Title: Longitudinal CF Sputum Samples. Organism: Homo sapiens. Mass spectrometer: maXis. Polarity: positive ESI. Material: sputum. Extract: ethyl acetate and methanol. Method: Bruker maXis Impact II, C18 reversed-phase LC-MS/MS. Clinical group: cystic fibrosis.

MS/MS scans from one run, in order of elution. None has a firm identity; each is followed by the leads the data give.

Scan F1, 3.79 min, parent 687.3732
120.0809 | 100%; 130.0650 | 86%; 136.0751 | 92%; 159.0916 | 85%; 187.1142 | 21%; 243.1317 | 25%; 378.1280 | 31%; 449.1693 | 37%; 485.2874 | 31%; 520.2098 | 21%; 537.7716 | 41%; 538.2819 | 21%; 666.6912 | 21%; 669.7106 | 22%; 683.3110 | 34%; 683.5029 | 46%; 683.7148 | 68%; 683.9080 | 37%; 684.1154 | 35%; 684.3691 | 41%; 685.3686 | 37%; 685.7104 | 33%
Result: Best ion formula, uncertain: C39H51N4O7+.

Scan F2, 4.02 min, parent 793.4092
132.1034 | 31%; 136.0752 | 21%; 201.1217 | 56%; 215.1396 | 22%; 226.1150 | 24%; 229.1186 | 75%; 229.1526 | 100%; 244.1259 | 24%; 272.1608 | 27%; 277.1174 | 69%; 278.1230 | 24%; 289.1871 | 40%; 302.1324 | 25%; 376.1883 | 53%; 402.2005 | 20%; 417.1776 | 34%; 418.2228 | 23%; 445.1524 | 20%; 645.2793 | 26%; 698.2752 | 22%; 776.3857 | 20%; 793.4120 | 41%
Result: Small ions: 136.0752 C8H10NO+. Commonly read as 136.0752 (tyrosine immonium), though other structures fit.

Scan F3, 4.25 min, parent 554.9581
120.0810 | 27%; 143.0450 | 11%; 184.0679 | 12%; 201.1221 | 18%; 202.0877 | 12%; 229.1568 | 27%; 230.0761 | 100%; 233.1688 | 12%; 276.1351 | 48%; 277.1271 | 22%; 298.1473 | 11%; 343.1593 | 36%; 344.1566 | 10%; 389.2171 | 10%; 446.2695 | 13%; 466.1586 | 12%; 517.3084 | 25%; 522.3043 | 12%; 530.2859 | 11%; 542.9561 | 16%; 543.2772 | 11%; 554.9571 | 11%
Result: Small ions: 143.0450 C5H7N2O3+, 120.0810 C8H10N+. Commonly read as 120.0810 (phenylalanine immonium), though other structures fit.

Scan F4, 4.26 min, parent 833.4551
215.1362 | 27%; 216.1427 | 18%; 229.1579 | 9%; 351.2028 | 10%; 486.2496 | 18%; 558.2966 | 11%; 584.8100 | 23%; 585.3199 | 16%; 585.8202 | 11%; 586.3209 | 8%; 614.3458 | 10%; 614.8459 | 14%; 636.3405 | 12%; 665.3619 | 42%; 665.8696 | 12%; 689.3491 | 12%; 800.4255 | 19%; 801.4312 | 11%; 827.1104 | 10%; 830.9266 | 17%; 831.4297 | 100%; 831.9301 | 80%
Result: Losses from the precursor: CH4O to 801.4312.

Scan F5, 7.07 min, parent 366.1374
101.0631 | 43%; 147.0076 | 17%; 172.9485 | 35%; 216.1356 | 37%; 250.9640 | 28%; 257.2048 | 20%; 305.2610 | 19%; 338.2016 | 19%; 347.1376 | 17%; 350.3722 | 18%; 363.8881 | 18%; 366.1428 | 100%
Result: Best ion formula, uncertain: C14H24NO10+. May be an in-source fragment.

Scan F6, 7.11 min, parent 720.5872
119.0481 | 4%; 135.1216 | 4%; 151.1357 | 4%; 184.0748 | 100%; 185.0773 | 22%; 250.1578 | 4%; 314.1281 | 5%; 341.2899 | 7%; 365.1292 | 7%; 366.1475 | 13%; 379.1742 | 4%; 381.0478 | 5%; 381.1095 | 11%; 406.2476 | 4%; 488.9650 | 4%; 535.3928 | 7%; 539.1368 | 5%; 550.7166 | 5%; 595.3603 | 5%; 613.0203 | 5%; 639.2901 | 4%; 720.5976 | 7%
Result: Likely the lipid PC O-32:0 (C40H82NO7P, [M+H]+). Confidence 0.75.
Assigned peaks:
- 119.0481 C8H7O+
- 250.1578 C18H20N+

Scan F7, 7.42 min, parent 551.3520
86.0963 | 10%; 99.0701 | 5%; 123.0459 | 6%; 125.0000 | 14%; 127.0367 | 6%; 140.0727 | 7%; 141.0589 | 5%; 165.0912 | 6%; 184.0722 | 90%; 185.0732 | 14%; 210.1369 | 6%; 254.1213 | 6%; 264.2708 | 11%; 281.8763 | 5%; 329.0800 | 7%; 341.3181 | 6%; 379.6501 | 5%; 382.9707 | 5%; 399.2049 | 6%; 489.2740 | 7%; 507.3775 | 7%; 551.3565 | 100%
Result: Small ions: 165.0912 C10H13O2+, 86.0963 C5H12N+.

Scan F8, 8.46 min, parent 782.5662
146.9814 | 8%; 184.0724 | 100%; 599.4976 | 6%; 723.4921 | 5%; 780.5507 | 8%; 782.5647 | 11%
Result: Best ion formula, uncertain: C44H81NO8P+. Likely class: Glycerophospholipids. Confidence 0.70.
Assigned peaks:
- 723.4921 C41H72O8P+ (C3H9N lost)
- 782.5647 precursor
